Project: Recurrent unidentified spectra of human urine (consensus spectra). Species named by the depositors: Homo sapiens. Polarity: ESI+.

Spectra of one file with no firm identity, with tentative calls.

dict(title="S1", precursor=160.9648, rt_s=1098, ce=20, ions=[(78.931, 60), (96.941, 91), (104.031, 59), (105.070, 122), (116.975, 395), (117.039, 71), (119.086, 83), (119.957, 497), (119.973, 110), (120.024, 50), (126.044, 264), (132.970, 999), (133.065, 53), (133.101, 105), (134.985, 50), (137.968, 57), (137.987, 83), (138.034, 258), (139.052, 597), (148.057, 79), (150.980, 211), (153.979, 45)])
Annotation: Reads as inorganic or metal-containing ion. (p = 0.80)

dict(title="S2", precursor=250.1806, rt_s=1098, ce=20, ions=[(55.893, 22), (58.065, 999, "C3H8N+"), (122.029, 44), (134.161, 39), (183.971, 41), (189.972, 74), (194.125, 85), (198.024, 46), (199.024, 60), (204.138, 56, "C13H18NO+ (C2H6O lost)"), (207.982, 103), (208.943, 42), (226.018, 44), (226.919, 87), (226.954, 48), (227.020, 171), (227.095, 79), (232.096, 53), (232.132, 76), (245.106, 87), (250.180, 251, "precursor")])
Annotation: Ion C15H24NO2+, likely [M+H]+ of C15H23NO2; structure open. (p = 0.81).
Ranked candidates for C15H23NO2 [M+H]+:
- N,O-Desmethyltramadol, CN(C)CC1CCCCC1(O)c1cccc(O)c1 (43%)
- COc1cccc(C2(O)CCCC2CN(C)C)c1 (3%)
- something else (54%)

dict(title="S3", precursor=272.1645, rt_s=1098, ce=20, ions=[(84.960, 5), (85.028, 8, "C4H5O2+"), (107.049, 5, "C7H7O+"), (133.065, 7, "C9H9O+"), (159.081, 5, "C11H11O+"), (166.122, 6, "C10H16NO+"), (174.900, 5), (192.911, 9), (199.112, 9, "C14H15O+ (C3H7NO lost)"), (201.128, 57, "C14H17O+ (C3H5NO lost)"), (202.895, 10), (220.906, 20), (227.143, 30, "C16H19O+ (CH3NO lost)"), (230.890, 11), (248.881, 8), (248.900, 31), (249.080, 6), (272.165, 999, "precursor")])
Annotation: Best ion formula, uncertain: C17H22NO2+. (p = 0.60)

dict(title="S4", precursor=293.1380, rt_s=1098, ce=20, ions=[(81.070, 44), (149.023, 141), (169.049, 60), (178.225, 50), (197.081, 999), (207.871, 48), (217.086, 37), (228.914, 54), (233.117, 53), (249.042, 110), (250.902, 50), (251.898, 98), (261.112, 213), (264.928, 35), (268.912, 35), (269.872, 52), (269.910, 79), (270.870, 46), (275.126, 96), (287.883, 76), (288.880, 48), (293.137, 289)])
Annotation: Losses from the precursor: CH4O to 261.112. Formula candidates: C16H21O5+ 0.66. Top candidate: [M+H]+ of C16H20O5. If C16H21O5+: fragments: 261.112 C15H17O4+, 233.117 C14H17O3+, 197.081 C10H13O4+, 169.049 C8H9O4+, 149.023 C8H5O3+, 81.070 C6H9+. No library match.

dict(title="S5", precursor=375.1084, rt_s=1098, ce=20, ions=[(53.075, 22), (85.029, 37), (102.084, 14), (115.931, 17), (136.001, 14), (137.133, 22), (166.101, 24), (171.081, 999, "C12H11O+"), (178.225, 40), (229.232, 22), (240.132, 18), (245.185, 23), (307.232, 26), (315.037, 48), (327.202, 24), (342.836, 25), (368.061, 25), (372.332, 26), (375.111, 74, "precursor")])
Annotation: Best ion formula, uncertain: C19H19O8+. This scan alone may not settle the call. (p = 0.75)

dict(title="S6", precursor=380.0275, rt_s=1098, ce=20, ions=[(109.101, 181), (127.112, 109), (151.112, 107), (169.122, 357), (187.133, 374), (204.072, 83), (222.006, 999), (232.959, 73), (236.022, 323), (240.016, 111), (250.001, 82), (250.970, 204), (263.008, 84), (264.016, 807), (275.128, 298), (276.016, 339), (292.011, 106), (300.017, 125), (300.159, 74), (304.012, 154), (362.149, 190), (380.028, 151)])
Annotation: Probably not a sample metabolite as such: iron adduct ion, FeC11H18NO10+. (p = 0.51)

dict(title="S7", precursor=387.2015, rt_s=1098, ce=20, ions=[(65.011, 46), (89.060, 162, "C4H9O2+"), (100.112, 52), (106.124, 43), (109.101, 264, "C8H13+"), (113.978, 41), (119.086, 323, "C9H11+"), (121.101, 58, "C9H13+"), (133.086, 216, "C6H13O3+"), (133.101, 79, "C10H13+"), (135.117, 595, "C10H15+"), (175.148, 484, "C13H19+"), (177.113, 43, "C8H17O4+"), (193.159, 999, "C13H21O+"), (194.118, 51), (211.131, 41), (211.169, 889, "C13H23O2+"), (225.128, 51, "C16H17O+"), (231.032, 45), (355.236, 41), (364.112, 46), (371.228, 161)])
Annotation: Ion C19H31O8+, likely [M+H]+ of C19H30O8; structure open. (p = 0.87)

dict(title="S8", precursor=395.2538, rt_s=1098, ce=20, ions=[(60.006, 35), (100.076, 142, "C5H10NO+"), (169.134, 692, "C9H17N2O+"), (178.214, 53), (201.164, 41, "C15H21+"), (219.138, 34), (232.928, 34), (243.073, 40), (255.134, 36), (278.176, 42, "C16H24NO3+"), (310.115, 305), (311.118, 35), (328.126, 86), (329.301, 36), (339.237, 31), (354.105, 413), (367.107, 46), (372.115, 117), (377.244, 999, "C21H33N2O4+ (H2O lost)"), (377.272, 32), (380.117, 64), (395.254, 944, "precursor")])
Annotation: Best ion formula, uncertain: C21H35N2O5+. Another ion of the same compound would help confirm this. (p = 0.65)

dict(title="S9", precursor=408.1872, rt_s=1098, ce=20, ions=[(83.898, 51), (85.117, 45), (89.060, 66, "C4H9O2+"), (133.086, 58, "C6H13O3+"), (141.007, 54), (151.112, 158, "C10H15O+"), (152.156, 44), (160.853, 48), (169.123, 198, "C10H17O2+"), (179.107, 157, "C11H15O2+"), (195.123, 55, "C8H19O5+"), (197.118, 341, "C11H17O3+"), (215.128, 999, "C11H19O4+"), (233.116, 52), (271.778, 46), (302.162, 41), (324.078, 202), (344.798, 52), (367.069, 460), (368.067, 244), (385.277, 47), (386.078, 154)])
Annotation: Ion C17H30NO10+, likely [M+NH4]+ of C17H26O10; structure open. This scan alone may not settle the call. (p = 0.92)

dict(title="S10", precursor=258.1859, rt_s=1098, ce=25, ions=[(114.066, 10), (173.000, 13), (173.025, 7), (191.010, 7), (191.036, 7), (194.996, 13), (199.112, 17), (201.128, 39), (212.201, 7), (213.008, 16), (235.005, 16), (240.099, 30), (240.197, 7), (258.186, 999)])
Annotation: Losses from the precursor: C3H9N to 199.112. No formula scored well. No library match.

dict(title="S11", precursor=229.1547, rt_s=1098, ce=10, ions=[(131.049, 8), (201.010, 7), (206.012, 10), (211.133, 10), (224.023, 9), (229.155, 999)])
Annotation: Ion formula C11H21N2O3+; adduct and structure open. This scan alone may not settle the call.

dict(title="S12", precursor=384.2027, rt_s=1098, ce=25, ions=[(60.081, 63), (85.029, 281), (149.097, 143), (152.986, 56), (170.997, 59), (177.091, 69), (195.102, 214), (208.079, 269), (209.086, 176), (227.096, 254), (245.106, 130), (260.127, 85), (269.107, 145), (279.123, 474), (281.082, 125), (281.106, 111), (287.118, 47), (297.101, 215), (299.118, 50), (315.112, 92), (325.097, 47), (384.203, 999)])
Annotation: Fragments with one fitting formula: 149.097 C10H13O+, 85.029 C4H5O2+, 60.081 C3H10N+. Often a marker: 85.029 (the acylcarnitine marker); isomers are possible. No formula scored well. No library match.

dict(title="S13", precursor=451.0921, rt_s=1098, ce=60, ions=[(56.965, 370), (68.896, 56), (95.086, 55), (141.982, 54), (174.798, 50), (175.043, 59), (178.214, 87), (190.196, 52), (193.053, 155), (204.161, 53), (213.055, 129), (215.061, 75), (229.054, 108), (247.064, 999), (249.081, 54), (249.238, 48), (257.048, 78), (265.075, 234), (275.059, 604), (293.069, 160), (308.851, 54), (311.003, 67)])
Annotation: Losses from the precursor: C6H8O6 to 275.059. Fragments with one fitting formula: 95.086 C7H11+. No formula scored well. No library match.

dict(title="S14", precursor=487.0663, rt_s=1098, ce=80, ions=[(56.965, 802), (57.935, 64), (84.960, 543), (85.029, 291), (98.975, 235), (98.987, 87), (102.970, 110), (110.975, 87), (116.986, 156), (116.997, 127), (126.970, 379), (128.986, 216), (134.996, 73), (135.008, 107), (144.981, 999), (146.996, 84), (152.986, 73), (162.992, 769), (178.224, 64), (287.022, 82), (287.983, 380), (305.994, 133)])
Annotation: Fragments with one fitting formula: 85.029 C4H5O2+. No formula scored well. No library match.

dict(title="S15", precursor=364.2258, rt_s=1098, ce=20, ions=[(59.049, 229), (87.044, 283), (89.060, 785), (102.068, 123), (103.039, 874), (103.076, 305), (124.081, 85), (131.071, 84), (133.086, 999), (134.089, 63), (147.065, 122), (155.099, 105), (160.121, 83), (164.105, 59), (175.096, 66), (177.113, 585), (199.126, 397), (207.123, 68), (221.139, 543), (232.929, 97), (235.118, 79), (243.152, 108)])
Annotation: Fragments with one fitting formula: 147.065 C6H11O4+, 133.086 C6H13O3+, 131.071 C6H11O3+, 103.076 C5H11O2+, 103.039 C4H7O3+, 89.060 C4H9O2+, 87.044 C4H7O2+, 59.049 C3H7O+. Often a marker: 133.086 (polyethylene glycol unit), 89.060 (polyethylene glycol unit); isomers are possible. No formula scored well. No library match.
